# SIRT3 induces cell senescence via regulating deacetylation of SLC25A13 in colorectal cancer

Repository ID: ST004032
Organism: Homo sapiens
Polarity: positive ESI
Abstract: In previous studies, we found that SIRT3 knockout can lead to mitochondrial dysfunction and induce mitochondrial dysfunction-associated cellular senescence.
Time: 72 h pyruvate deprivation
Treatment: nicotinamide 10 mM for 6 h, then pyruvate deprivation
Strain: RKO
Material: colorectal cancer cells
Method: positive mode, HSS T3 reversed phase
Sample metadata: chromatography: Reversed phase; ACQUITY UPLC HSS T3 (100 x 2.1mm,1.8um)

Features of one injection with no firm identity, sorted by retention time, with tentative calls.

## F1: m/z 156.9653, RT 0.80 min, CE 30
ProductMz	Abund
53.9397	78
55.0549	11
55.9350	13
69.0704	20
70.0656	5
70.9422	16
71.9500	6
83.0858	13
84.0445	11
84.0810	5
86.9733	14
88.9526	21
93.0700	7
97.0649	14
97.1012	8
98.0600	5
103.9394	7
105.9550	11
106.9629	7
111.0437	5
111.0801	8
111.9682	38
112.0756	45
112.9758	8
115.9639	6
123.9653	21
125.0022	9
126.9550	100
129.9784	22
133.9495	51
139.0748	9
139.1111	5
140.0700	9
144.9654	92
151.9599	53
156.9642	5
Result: Likely inorganic or metal-containing ion. Confidence 0.80.

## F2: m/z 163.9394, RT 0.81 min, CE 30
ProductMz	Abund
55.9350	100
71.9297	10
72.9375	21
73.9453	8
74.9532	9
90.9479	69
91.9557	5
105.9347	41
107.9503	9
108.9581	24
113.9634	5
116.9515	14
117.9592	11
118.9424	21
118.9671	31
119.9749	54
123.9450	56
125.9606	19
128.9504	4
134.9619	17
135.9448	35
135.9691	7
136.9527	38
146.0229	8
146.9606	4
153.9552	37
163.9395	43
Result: Likely inorganic or metal-containing ion. Confidence 0.80.

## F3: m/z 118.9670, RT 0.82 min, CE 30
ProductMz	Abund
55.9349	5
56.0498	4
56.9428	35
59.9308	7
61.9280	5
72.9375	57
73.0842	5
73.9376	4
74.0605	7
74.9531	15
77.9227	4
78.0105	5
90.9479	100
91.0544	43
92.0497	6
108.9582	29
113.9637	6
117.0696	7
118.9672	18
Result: Likely inorganic or metal-containing ion. Confidence 0.80.

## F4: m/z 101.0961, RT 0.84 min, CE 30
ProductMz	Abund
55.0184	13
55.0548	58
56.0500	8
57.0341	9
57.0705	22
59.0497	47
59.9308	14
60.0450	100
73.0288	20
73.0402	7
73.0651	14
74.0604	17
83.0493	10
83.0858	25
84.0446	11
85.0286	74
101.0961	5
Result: Ion formula C6H13O+; adduct and structure open. Much of the strong signal is not assigned to this ion.

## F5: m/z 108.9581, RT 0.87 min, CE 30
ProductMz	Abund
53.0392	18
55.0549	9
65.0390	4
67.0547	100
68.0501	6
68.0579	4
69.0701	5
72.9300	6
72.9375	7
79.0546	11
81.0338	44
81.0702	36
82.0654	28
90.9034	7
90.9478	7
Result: No annotation. The spectrum may be mixed.

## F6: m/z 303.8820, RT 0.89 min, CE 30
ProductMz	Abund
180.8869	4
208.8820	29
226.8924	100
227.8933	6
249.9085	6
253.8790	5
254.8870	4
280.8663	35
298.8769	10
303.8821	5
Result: Likely inorganic or metal-containing ion. Confidence 0.80.

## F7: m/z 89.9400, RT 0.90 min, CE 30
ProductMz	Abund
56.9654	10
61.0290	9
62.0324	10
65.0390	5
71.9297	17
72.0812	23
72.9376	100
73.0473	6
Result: Unknown. The spectrum may be mixed.

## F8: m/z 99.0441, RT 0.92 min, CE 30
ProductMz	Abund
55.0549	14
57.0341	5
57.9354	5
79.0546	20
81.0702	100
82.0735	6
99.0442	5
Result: Likely formula C5H6O2 ([M+H]+, ion C5H7O2+). Much of the strong signal is not assigned to this ion. The spectrum may be mixed.

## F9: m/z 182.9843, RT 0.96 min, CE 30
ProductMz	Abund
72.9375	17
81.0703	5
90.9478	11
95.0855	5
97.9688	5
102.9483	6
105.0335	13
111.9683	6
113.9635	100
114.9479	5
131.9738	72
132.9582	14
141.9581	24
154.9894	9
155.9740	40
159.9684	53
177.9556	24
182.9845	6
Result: Precursor loses HCN to 155.9740.

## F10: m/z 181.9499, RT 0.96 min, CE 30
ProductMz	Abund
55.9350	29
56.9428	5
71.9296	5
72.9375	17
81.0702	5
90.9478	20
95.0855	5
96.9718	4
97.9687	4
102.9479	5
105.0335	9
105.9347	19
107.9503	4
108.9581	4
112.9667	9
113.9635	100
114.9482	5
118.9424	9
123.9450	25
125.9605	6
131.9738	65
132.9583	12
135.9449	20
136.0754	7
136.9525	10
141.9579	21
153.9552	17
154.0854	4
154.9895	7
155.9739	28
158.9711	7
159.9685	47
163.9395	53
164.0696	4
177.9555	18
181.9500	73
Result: Likely inorganic or metal-containing ion. Confidence 0.80.

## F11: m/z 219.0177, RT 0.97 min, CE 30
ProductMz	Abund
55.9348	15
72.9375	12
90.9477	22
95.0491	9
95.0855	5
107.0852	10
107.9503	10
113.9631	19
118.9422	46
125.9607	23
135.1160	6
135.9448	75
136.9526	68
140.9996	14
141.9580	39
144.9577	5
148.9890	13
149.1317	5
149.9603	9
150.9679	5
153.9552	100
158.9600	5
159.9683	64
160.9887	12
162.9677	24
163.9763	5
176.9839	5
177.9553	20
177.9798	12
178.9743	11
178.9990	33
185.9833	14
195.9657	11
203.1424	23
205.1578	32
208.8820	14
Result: Likely inorganic or metal-containing ion. Confidence 0.80.

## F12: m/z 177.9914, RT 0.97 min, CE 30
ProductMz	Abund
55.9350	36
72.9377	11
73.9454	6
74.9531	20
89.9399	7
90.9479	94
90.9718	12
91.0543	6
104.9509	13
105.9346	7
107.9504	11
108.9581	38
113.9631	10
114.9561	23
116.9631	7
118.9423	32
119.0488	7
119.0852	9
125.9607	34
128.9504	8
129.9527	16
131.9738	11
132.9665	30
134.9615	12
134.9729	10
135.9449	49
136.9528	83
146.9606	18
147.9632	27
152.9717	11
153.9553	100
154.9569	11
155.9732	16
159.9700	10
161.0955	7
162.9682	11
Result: Likely inorganic or metal-containing ion. Confidence 0.80.

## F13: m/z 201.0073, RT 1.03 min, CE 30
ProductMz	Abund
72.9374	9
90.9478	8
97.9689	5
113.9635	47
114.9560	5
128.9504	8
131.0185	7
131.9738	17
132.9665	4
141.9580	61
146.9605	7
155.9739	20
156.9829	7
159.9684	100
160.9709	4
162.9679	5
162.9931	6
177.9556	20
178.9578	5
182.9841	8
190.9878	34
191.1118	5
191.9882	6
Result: Likely inorganic or metal-containing ion. Confidence 0.80.

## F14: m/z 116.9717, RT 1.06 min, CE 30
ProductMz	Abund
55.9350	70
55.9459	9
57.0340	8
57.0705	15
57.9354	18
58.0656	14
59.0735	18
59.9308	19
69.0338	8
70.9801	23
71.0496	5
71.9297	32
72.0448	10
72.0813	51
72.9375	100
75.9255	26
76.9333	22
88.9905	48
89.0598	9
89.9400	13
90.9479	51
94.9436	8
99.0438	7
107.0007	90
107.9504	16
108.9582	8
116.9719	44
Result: Unknown. The spectrum may be mixed.

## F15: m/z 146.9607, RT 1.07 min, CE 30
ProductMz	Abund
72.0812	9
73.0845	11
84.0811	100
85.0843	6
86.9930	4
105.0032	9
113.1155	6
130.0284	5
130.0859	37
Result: Not annotated. The spectrum may be mixed.

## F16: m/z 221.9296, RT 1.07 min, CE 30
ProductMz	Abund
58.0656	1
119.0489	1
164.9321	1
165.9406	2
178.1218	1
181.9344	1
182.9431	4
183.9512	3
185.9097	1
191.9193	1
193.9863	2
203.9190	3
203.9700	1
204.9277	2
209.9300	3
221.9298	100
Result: Likely inorganic or metal-containing ion. Confidence 0.65.
